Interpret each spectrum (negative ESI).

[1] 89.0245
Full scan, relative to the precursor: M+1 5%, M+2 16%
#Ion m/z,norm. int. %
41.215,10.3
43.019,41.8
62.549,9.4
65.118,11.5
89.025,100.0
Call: Composition C3H5O3-; not identified further. This scan alone may not settle the call. tR 9.5 min. Energy setting: 77.
Annotated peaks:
- m/z 43.019 C2H3O- loss of CH2O2
- m/z 89.025 precursor

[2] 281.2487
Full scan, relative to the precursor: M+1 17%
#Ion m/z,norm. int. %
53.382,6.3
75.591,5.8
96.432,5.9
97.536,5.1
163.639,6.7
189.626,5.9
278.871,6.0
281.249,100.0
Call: Best ion formula, uncertain: C18H33O2-. This scan alone may not settle the call. tR 9.5 min. Energy setting: 77.

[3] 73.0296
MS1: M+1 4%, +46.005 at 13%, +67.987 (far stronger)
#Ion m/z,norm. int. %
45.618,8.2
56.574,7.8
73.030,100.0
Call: Best ion formula, uncertain: C3H5O2-. This scan alone may not settle the call. tR 9.5 min. Energy setting: 77.

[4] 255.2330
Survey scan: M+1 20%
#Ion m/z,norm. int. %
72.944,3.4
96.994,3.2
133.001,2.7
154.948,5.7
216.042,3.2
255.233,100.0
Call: Best ion formula, uncertain: C16H31O2-. tR 9.5 min. Energy setting: 77.

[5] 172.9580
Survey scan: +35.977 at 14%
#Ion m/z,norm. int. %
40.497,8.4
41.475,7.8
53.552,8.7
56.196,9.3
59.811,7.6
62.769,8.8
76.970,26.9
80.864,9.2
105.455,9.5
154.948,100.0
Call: Best ion formula, uncertain: C2H5O5S2-. This scan alone may not settle the call. tR 9.5 min. Energy setting: 77.
Annotated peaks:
- m/z 76.970 CHO2S- loss of CH4O3S
- m/z 154.948 C2H3O4S2- loss of H2O

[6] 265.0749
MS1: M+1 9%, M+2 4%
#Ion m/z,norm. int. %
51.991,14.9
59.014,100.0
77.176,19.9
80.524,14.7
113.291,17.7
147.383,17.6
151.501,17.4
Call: Best ion formula, uncertain: C10H17O6S-. This scan alone may not settle the call. Some main peaks are unassigned, so the spectrum may be mixed. tR 9.5 min. Energy setting: 77.

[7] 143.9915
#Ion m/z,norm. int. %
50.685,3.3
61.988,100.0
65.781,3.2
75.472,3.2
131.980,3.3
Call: Likely salt cluster ion: C2H3NO5Na-. This scan alone may not settle the call. tR 9.5 min. Energy setting: 77.

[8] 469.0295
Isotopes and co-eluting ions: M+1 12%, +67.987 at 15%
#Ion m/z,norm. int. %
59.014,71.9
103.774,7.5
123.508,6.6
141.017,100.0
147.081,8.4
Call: Likely salt cluster ion: C12H18O12Na5-. This scan alone may not settle the call. tR 9.6 min. Energy setting: 77.

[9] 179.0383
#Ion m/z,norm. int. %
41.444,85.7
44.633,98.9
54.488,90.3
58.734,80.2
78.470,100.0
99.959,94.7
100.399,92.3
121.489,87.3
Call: Best ion formula, uncertain: C6H11O4S-. This scan alone may not settle the call. Some main peaks are unassigned, so the spectrum may be mixed. tR 9.6 min. Energy setting: 77.

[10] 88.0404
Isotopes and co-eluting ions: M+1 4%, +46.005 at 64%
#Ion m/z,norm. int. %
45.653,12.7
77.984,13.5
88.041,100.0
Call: Composition C3H6NO2-; not identified further. This scan alone may not settle the call. tR 9.6 min. Energy setting: 77.

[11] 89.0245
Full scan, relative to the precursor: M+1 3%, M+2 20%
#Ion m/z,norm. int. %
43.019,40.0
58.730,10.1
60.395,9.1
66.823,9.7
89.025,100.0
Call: Composition C3H5O3-; not identified further. This scan alone may not settle the call. tR 9.6 min. Energy setting: 77.
Annotated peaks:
- m/z 43.019 C2H3O- loss of CH2O2
- m/z 89.025 precursor

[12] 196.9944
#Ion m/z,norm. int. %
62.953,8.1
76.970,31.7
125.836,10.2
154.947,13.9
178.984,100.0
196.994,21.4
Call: Reads as inorganic or metal-containing ion. This scan alone may not settle the call. tR 9.6 min. Energy setting: 77.

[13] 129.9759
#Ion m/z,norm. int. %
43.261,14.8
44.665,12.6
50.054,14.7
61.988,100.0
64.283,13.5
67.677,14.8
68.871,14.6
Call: Likely salt cluster ion: CHNO5Na-. This scan alone may not settle the call. tR 9.6 min. Energy setting: 77.

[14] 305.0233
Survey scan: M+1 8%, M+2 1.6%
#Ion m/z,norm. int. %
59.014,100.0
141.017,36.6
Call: Likely salt cluster ion: C8H12O8Na3-. tR 9.6 min. Energy setting: 77.

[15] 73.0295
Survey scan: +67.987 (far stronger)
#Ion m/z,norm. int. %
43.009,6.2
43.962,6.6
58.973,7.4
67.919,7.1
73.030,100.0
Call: Composition C3H5O2-; not identified further. tR 9.6 min. Energy setting: 77.

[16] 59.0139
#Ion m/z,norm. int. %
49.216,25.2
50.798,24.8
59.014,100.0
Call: Composition C2H3O2-; not identified further. This scan alone may not settle the call. tR 9.6 min. Energy setting: 77.

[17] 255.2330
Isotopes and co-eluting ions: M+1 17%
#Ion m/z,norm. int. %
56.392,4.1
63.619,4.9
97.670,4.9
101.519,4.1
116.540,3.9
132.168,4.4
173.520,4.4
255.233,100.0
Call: Best ion formula, uncertain: C16H31O2-. This scan alone may not settle the call. tR 9.6 min. Energy setting: 77.

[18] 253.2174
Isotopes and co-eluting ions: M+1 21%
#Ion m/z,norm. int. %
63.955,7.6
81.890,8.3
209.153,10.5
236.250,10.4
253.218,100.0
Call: C16H29O2-; most likely C16H30O2 as [M-H]-. No structure assigned. tR 9.6 min. Energy setting: 77.

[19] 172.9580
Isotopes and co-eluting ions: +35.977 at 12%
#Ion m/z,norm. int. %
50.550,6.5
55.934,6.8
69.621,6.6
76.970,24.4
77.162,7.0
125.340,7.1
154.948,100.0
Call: Best ion formula, uncertain: C2H5O5S2-. This scan alone may not settle the call. tR 9.6 min. Energy setting: 77.
Annotated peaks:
- m/z 76.970 CHO2S- loss of CH4O3S
- m/z 154.948 C2H3O4S2- loss of H2O

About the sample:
Source: Escherichia coli
MS platform: Thermo Orbitrap Exploris 240
Dose: 4x MIC
Time: 2 h
Strain: clinical isolate
Material: bacterial cell pellet
Study: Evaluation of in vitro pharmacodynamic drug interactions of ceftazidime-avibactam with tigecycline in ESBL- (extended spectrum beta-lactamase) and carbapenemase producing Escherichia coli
